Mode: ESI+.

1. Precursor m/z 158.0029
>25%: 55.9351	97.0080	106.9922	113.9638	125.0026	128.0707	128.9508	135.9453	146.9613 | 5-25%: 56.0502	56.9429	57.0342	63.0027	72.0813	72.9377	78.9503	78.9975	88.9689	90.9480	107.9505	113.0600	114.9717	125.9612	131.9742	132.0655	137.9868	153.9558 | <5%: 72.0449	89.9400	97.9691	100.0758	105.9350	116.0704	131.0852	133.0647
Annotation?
Unassigned. Retention time: 1.1 min.

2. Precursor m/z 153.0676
>25%: 97.0053 [CH6O3P+ (C4H8 lost)]	113.9639 | 5-25%: 72.9377	90.9481	125.0363 [C3H10O3P+ (C2H4 lost)]	131.9743 | <5%: 137.0710
Which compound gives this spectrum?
C5H14O3P+; most likely C5H13O3P as [M+H]+. No structure assigned. Retention time: 1.7 min.
Ranked candidates for C5H13O3P [M+H]+: 1-[ethoxy(methyl)phosphoryl]oxyethane, CCOP(C)(=O)OCC 41%; 2,2-dimethylpropylphosphonic acid, CC(C)(C)CP(=O)(O)O 3%; something else 56%

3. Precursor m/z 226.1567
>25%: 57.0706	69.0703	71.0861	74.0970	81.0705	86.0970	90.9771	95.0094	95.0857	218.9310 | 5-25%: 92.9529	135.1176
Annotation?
Small ions: 135.1176 C10H15+, 95.0857 C7H11+, 86.0970 C5H12N+, 81.0705 C6H9+, 74.0970 C4H12N+, 71.0861 C5H11+, 69.0703 C5H9+. Possible markers: 86.0970 (leucine or isoleucine immonium). Retention time: 1.7 min.

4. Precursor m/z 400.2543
>25%: 74.0970 | 5-25%: 73.0287 [C3H5O2+]	87.0442 [C4H7O2+]	89.0597 [C4H9O2+]	133.0857 [C6H13O3+]	183.1622
Annotation?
Tentative composition C17H38NO9+. The call may need more than this one scan. Retention time: 2.2 min.

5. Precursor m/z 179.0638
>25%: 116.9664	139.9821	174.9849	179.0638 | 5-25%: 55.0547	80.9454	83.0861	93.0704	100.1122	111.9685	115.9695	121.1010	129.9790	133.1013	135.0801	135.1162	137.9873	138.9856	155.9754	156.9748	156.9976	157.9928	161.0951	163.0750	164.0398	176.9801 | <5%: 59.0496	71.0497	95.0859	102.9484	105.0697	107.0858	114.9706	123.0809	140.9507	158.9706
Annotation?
Small ions: 105.0697 C8H9+, 93.0704 C7H9+. Retention time: 2.3 min.

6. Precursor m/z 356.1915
>25%: 73.0290 [C3H5O2+]	74.0969	89.0602 [C4H9O2+]	133.0862 [C6H13O3+] | 5-25%: 76.9076	159.0726	195.1776	220.9337	283.1765 [C12H27O7+ (C2H3NO2 lost)]
Annotation?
Tentative composition C14H30NO9+. Retention time: 2.5 min.

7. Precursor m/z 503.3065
>25%: 89.0602 [C4H9O2+]	133.0861 [C6H13O3+]	216.9967 | 5-25%: 73.0288 [C3H5O2+]	74.0968	87.0441 [C4H7O2+]	303.3161 | <5%: 282.0044	314.8132	322.7552
What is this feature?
[M+H]+ of C22H46O12, probably undecaethylene glycol, OCCOCCOCCOCCOCCOCCOCCOCCOCCOCCOCCO. Retention time: 2.6 min.
Ranked candidates for C22H46O12 [M+H]+: undecaethylene glycol, OCCOCCOCCOCCOCCOCCOCCOCCOCCOCCOCCO 82%; something else 18%

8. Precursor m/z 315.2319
>25%: 74.0970	109.1015 [C8H13+]	131.0853 [C10H11+ (C11H20O2 lost)]	133.1013 [C10H13+ (C11H18O2 lost)]	159.1168 [C12H15+ (C9H16O2 lost)]	173.1325 [C13H17+ (C8H14O2 lost)]	187.1112 [C13H15O+ (C8H16O lost)]	315.2318 [precursor] | 5-25%: 67.0546 [C5H7+]	69.0703 [C5H9+]	75.0445 [C3H7O2+]	77.8731	95.0856 [C7H11+]	99.0806 [C6H11O+]	100.9946	107.0858 [C8H11+]	110.1044	117.0700 [C9H9+ (C12H22O2 lost)]	132.0884	134.1042	143.0854 [C11H11+ (C10H20O2 lost)]	145.1016 [C11H13+ (C10H18O2 lost)]	147.0797	157.1010 [C12H13+ (C9H18O2 lost)]	160.1201	171.1165 [C13H15+ (C8H16O2 lost)]	174.1353	185.1315	213.1636 [C16H21+ (C5H10O2 lost)]	223.1472	232.2713	253.1945	255.2099
What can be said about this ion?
[M+H]+ of C21H30O2; a weak lead is Methyl dehydroabietate, COC(=O)C1(C)CCCC2(C)c3ccc(C(C)C)cc3CCC12 or something close to it. Retention time: 2.7 min.
Ranked candidates for C21H30O2 [M+H]+: Methyl dehydroabietate, COC(=O)C1(C)CCCC2(C)c3ccc(C(C)C)cc3CCC12 27%; something else 73%

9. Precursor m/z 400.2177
>25%: 73.0290 [C3H5O2+]	74.0970	89.0601 [C4H9O2+] | 5-25%: 133.0860 [C6H13O3+] | <5%: 87.0444	117.0545	177.1120 [C8H17O4+]
Annotation?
Tentative composition C16H34NO10+. Retention time: 2.9 min.

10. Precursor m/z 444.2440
>25%: 73.0290 [C3H5O2+]	89.0601 [C4H9O2+] | 5-25%: 71.0865 [C5H11+]	73.0474	74.0328	74.0971	87.0444 [C4H7O2+]	91.0578	133.0856 [C6H13O3+]	152.0857	176.1782	193.1231 [C12H17O2+]	359.0285
What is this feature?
Tentative composition C18H38NO11+. Retention time: 3.1 min.

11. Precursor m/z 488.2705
>25%: 73.0290 [C3H5O2+]	89.0601 [C4H9O2+] | 5-25%: 74.0970	133.0857 [C6H13O3+]	221.7444	221.7674 | <5%: 189.1899	234.0727	412.0198
Annotation?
Tentative composition C20H42NO12+. Retention time: 3.4 min.
Ranked candidates for C20H38O12 [M+NH4]+: O=COCCOCCOCCOCCOCCOCCOCCOCCOCCOC=O (in silico) 12%; O=C(O)CCOCCOCCOCCOCCOCCOCCOCCOCCC(=O)O 7%; something else 81%

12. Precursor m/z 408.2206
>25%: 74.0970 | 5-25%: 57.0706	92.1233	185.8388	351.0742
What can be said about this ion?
Candidate ion formulas, none certain: C22H34NO4S+ 0.32. Small ions: 74.0970 C4H12N+. Retention time: 3.7 min.

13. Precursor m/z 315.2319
>25%: 74.0970	109.1014 [C8H13+]	117.0703 [C9H9+ (C12H22O2 lost)]	131.0853 [C10H11+ (C11H20O2 lost)]	133.1011 [C10H13+ (C11H18O2 lost)]	159.1169 [C12H15+ (C9H16O2 lost)]	173.1321 [C13H17+ (C8H14O2 lost)]	187.1120 [C13H15O+ (C8H16O lost)]	315.2313 [precursor] | 5-25%: 75.0446 [C3H7O2+]	80.9484	95.0857 [C7H11+]	99.0811 [C6H11O+]	105.0701 [C8H9+]	111.8492	134.1047	143.0855 [C11H11+ (C10H20O2 lost)]	149.0965 [C10H13O+ (C11H18O lost)]	160.1193	185.1321 [C14H17+ (C7H14O2 lost)]	199.1489 [C15H19+ (C6H12O2 lost)]	255.2099	280.9019	303.3278
Which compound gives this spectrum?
[M+H]+ of C21H30O2; a weak lead is Methyl dehydroabietate, COC(=O)C1(C)CCCC2(C)c3ccc(C(C)C)cc3CCC12 or something close to it. Class: Prenol lipids. Retention time: 3.9 min.
Ranked candidates for C21H30O2 [M+H]+: Methyl dehydroabietate, COC(=O)C1(C)CCCC2(C)c3ccc(C(C)C)cc3CCC12 27%; something else 73%

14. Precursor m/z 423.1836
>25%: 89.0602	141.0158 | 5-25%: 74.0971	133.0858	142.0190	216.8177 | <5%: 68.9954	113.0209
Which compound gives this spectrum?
Small ions: 133.0858 C6H13O3+, 89.0602 C4H9O2+, 74.0971 C4H12N+. Possible markers: 89.0602 (polyethylene glycol unit). Retention time: 4.1 min.

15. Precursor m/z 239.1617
>25%: 239.1617 [precursor] | 5-25%: 57.0706 [C4H9+ (C8H15NaO3 lost)]	81.0702 [C6H9+ (C6H15NaO3 lost)]	89.0600	95.0858 [C7H11+ (C5H13NaO3 lost)]	194.9426	217.9581 | <5%: 53.9074	55.0550 [C4H7+ (C8H17NaO3 lost)]	83.0851 [C6H11+ (C6H13NaO3 lost)]	117.8703
Identity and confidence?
The ion is C12H24NaO3+. This ion alone may not settle the call. Retention time: 4.4 min.

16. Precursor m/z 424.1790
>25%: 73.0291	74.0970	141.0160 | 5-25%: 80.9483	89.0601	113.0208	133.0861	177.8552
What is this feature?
Small ions: 133.0861 C6H13O3+, 89.0601 C4H9O2+, 74.0970 C4H12N+. Possible markers: 89.0601 (polyethylene glycol unit). Retention time: 5.1 min.

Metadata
Source given for the study: environmental samples
MS platform: Q Exactive HF
Preparation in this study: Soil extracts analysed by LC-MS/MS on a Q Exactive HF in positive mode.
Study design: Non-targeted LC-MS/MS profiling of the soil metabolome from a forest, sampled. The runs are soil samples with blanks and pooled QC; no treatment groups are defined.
Setting: forest
Material: forest soil
Method: positive mode LC-MS/MS, Q Exactive HF
Data set: Tuebingen Forest Soil Meta-Metabolome
Tags: Soil, Meta-Metabolome
